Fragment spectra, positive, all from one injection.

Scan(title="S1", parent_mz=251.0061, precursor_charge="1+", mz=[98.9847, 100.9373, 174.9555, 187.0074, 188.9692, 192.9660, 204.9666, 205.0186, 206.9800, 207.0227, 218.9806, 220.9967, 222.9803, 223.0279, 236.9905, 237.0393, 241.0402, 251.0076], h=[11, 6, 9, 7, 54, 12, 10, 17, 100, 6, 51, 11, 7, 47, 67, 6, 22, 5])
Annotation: Reads as inorganic or metal-containing ion. This scan alone may not settle the call. The spectrum may be mixed. RT = 423 s CE 32.

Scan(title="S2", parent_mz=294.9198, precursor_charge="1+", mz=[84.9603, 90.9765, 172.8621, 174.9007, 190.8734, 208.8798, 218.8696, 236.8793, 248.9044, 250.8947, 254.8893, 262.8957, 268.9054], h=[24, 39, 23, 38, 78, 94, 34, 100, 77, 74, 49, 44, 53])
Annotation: Reads as inorganic or metal-containing ion. The spectrum may be mixed. RT = 423 s CE 32.

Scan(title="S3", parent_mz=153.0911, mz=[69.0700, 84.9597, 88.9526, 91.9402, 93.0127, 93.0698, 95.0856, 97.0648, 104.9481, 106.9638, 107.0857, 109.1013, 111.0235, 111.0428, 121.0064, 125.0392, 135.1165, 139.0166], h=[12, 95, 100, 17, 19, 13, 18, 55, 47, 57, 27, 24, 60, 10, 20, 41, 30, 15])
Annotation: Tentative composition C9H13O2+. Some main peaks are unassigned, so the spectrum may be mixed. The spectrum may be mixed. RT = 423 s CE 32.

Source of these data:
Organism: Homo sapiens
Instrument: Thermo Q Exactive HF-X Orbitrap
Preparation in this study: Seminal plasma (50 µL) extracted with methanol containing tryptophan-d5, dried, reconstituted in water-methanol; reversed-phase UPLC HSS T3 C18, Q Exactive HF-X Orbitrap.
Material: NIST SRM 1950 blood plasma
Run type: standard
This injection: chromatography: Reversed phase; Acquity UPLC HSS T3 C18 (100 x 2.1mm, 1.8um)
Title: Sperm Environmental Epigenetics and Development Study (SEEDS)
